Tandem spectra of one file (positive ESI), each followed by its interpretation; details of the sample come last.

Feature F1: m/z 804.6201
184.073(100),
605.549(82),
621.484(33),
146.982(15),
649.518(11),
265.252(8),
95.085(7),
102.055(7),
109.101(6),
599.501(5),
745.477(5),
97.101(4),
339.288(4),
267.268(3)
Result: Low-mass fragments fit 109.101 C8H13+, 102.055 C4H8NO2+, 95.085 C7H11+. RT = 3257 s

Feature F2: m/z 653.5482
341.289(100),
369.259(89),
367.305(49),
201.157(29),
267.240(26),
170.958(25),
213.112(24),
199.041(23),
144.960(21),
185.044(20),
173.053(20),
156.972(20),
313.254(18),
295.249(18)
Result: Ion formula C43H73O4+; adduct and structure open. This scan alone may not settle the call. RT = 3017 s

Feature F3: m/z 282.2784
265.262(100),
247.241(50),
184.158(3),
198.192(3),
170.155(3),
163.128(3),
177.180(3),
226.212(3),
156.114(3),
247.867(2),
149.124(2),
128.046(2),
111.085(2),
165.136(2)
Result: Best ion formula, uncertain: C18H36NO+. Some main peaks are unassigned, so the spectrum may be mixed. RT = 3084 s

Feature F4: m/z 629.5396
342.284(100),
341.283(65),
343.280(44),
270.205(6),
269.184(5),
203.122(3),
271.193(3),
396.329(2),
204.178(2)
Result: Best ion formula, uncertain: C41H71O4+. The selected precursor is its M+2 isotope peak. RT = 2997 s

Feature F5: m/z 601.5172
313.273(100) C19H37O3+,
601.518(59) C39H69O4+ precursor,
95.085(37) C7H11+,
93.070(24) C7H9+,
109.101(24) C8H13+,
341.304(23) C21H41O3+,
121.101(21) C9H13+,
107.085(18) C8H11+,
135.117(17) C10H15+,
123.117(16) C9H15+,
205.195(16) C15H25+,
97.101(11) C7H13+,
239.237(10) C16H31O+,
131.085(8) C10H11+
Result: Best ion formula, uncertain: C39H69O4+. RT = 2924 s

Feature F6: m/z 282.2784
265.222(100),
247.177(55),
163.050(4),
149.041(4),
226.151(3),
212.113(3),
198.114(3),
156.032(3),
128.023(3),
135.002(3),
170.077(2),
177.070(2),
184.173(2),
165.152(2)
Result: Best ion formula, uncertain: C18H36NO+. Some main peaks are unassigned, so the spectrum may be mixed. RT = 3022 s

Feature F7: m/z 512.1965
204.086(100) C8H14NO5+,
138.055(69) C7H8NO2+,
186.076(42) C8H12NO4+,
168.065(40) C8H10NO3+,
126.055(10) C6H8NO2+,
144.065(9) C6H10NO3+,
366.139(6) C14H24NO10+ (loss of C6H10O4)
Result: Tentatively globo-H, CC(=O)NC1C(O)OC(CO)C(O)C1OC1OC(CO)C(O)C(O)C1OC1OC(C)C(O)C(O)C1O or a related isomer (C20H35NO15, [M+H-H2O]+). Likely class: Organooxygen compounds. RT = 2843 s.
Ranked candidates for C20H35NO15 [M+H-H2O]+: globo-H, CC(=O)NC1C(O)OC(CO)C(O)C1OC1OC(CO)C(O)C(O)C1OC1OC(C)C(O)C(O)C1O (31%) | Glycan Le-X Trisaccharide, CC(=O)NC1C(O)OC(CO)C(OC2OC(CO)C(O)C(O)C2O)C1OC1OC(C)C(O)C(O)C1O (8%) | Glycan Le-A Trisaccharide, CC(=O)NC1C(O)OC(CO)C(OC2OC(C)C(O)C(O)C2O)C1OC1OC(CO)C(O)C(O)C1O (6%) | not listed (55%)

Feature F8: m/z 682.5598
264.268(100) C18H34N+,
252.268(14) C17H34N+,
282.279(12) C18H36NO+,
256.263(2),
504.514(2)
Result: Probably HexCer 34:1;O2, C40H77NO8, as [M+H-H2O]+. RT = 3142 s

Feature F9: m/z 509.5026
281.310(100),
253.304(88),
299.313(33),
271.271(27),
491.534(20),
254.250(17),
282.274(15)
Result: Ion formula C32H65N2O2+; adduct and structure open. This scan alone may not settle the call. Some main peaks are unassigned, so the spectrum may be mixed. RT = 3256 s

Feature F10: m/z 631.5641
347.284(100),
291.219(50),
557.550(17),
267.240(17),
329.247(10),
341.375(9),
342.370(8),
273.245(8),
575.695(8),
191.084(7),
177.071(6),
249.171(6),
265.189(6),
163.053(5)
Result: Ion formula C41H75O4+; adduct and structure open. This scan alone may not settle the call. RT = 3198 s

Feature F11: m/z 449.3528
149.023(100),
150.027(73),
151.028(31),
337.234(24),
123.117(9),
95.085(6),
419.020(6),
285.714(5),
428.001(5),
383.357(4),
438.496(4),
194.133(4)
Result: Low-mass fragments fit 123.117 C9H15+, 95.085 C7H11+. RT = 2862 s

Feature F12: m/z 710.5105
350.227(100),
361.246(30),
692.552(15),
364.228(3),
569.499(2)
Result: Ion formula C40H73NO7P+; adduct and structure open. This scan alone may not settle the call. RT = 3238 s

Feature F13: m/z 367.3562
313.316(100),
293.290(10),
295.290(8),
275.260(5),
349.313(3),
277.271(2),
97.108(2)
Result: Best ion formula, uncertain: C24H47O2+. This scan alone may not settle the call. Some main peaks are unassigned, so the spectrum may be mixed. RT = 2961 s

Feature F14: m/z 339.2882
339.289(100) C21H39O3+ precursor,
95.085(11) C7H11+,
135.117(10) C10H15+,
121.101(10) C9H13+,
97.101(9) C7H13+,
109.101(9) C8H13+,
265.252(6) C18H33O+ (loss of C3H6O2),
149.132(6) C11H17+ (loss of C10H22O3),
111.117(5) C8H15+,
247.242(4) C18H31+ (loss of C3H8O3),
107.085(3) C8H11+,
123.117(3) C9H15+,
163.148(3) C12H19+ (loss of C9H20O3),
93.070(2) C7H9+
Result: C21H39O3+; most likely C21H40O4 as [M+H-H2O]+. No structure assigned. RT = 2871 s

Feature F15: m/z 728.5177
146.982(100) C2H5NaO4P+,
546.457(53),
524.475(46),
670.450(23),
545.454(16),
523.472(14) C33H63O4+,
184.073(8),
669.446(5) C35H67NaO8P+ (loss of C3H9N),
147.985(5),
442.241(2),
414.209(2),
441.237(2),
413.207(2)
Result: C38H76NNaO8P+; most likely C38H76NO8P as [M+Na]+. No structure assigned. Likely class: Glycerophospholipids. RT = 3099 s

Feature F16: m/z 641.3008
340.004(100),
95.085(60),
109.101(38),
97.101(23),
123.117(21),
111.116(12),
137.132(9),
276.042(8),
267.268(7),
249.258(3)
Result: Low-mass fragments fit 137.132 C10H17+, 123.117 C9H15+, 111.116 C8H15+, 109.101 C8H13+, 97.101 C7H13+, 95.085 C7H11+. RT = 3178 s

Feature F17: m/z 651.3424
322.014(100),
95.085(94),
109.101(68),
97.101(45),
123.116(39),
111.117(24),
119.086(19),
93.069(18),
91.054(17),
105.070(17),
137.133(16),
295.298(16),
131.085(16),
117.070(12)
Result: Low-mass fragments fit 137.133 C10H17+, 131.085 C10H11+, 123.116 C9H15+, 119.086 C9H11+, 117.070 C9H9+, 111.117 C8H15+, 109.101 C8H13+, 105.070 C8H9+, 97.101 C7H13+, 95.085 C7H11+, 93.069 C7H9+, 91.054 C7H7+. Possible markers: 91.054 (benzyl or tropylium). RT = 3105 s

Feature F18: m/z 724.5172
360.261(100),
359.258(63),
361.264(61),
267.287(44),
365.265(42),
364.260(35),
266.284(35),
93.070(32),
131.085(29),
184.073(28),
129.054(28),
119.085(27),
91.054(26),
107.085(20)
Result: Ion formula C41H73NO7P+; adduct and structure open. Likely class: Glycerophospholipids. The selected precursor is its M+2 isotope peak. RT = 3202 s

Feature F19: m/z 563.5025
563.503(100) C36H67O4+ precursor,
95.085(35) C7H11+,
109.101(24) C8H13+,
121.101(18) C9H13+,
123.117(18) C9H15+,
97.101(18) C7H13+,
135.117(18) C10H15+,
111.117(10) C8H15+,
137.132(9) C10H17+,
251.238(9) C17H31O+,
149.132(7) C11H17+,
239.239(7),
237.221(5) C16H29O+,
151.148(4) C11H19+
Result: Best ion formula, uncertain: C36H67O4+. RT = 2796 s

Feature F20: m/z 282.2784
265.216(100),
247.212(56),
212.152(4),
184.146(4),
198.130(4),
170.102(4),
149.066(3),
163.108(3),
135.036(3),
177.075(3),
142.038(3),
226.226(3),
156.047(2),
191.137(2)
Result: Ion formula C18H36NO+; adduct and structure open. This scan alone may not settle the call. Some main peaks are unassigned, so the spectrum may be mixed. RT = 3146 s

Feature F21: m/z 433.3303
149.023(100) C8H5O3+,
98.984(58),
313.273(10) C19H37O3+ (loss of C8H8O),
210.950(7),
208.953(6),
123.117(6) C9H15+,
109.101(5) C8H13+,
149.134(3),
93.070(3),
175.117(3),
248.798(2),
109.955(2),
191.815(2),
267.116(2)
Result: Best ion formula, uncertain: C27H45O4+. RT = 2793 s.
Ranked candidates for C27H44O4 [M+H]+: 2-O-decyl 1-O-nonyl benzene-1,2-dicarboxylate, CCCCCCCCCCOC(=O)c1ccccc1C(=O)OCCCCCCCCC (16%) | not listed (84%)

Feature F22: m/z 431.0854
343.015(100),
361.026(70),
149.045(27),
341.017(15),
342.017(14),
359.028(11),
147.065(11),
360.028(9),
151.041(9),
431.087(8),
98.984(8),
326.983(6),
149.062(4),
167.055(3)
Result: Reads as metal adduct ion. RT = 3031 s

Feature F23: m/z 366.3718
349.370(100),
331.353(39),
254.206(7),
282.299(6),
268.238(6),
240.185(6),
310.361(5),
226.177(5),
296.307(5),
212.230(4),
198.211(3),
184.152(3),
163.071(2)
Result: Best ion formula, uncertain: C24H48NO+. RT = 2811 s

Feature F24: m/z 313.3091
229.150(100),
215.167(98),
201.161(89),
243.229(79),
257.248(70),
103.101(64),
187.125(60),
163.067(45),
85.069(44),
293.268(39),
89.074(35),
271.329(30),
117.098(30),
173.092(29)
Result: Best ion formula, uncertain: C20H41O2+. Some main peaks are unassigned, so the spectrum may be mixed. RT = 2970 s

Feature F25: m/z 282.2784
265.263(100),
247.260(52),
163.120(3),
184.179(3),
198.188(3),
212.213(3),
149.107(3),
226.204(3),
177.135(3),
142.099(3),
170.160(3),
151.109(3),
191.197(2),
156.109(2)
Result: Best ion formula, uncertain: C18H36NO+. Some main peaks are unassigned, so the spectrum may be mixed. RT = 2893 s

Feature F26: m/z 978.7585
277.216(100) C18H29O2+,
95.085(62) C7H11+,
121.101(48) C9H13+,
295.226(44) C18H31O3+,
109.101(42) C8H13+,
133.101(35) C10H13+,
107.085(29) C8H11+,
147.117(29) C11H15+,
165.127(28) C11H17O+,
139.112(28) C9H15O+,
93.070(27) C7H9+,
119.085(20) C9H11+,
259.205(20) C18H27O+,
123.117(19) C9H15+
Result: C57H104NO11+; most likely C57H100O11 as [M+NH4]+. No structure assigned. Likely class: Glycerolipids. RT = 2973 s

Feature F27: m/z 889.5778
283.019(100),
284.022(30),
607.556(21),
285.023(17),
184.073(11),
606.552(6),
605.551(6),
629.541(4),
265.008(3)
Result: Best ion formula, uncertain: C47H86O13P+. Another ion of the same compound would help confirm this. RT = 3160 s

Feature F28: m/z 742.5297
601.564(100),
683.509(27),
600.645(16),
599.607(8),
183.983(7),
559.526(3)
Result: Best ion formula, uncertain: C41H75NO8P+. The selected precursor is its M+2 isotope peak. RT = 3223 s

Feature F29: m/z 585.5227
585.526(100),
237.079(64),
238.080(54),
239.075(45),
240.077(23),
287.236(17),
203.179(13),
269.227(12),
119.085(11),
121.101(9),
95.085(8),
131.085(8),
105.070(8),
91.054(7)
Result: Best ion formula, uncertain: C39H69O3+. This scan alone may not settle the call. RT = 2866 s

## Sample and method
Source: Homo sapiens
MS platform: LTQ Orbitrap Velos
Treatment: MERS-CoV delta4b mutant infection
Method: lipidomics, positive mode
Time: 7 hours
Material: Calu-3 2B4 cells
Title: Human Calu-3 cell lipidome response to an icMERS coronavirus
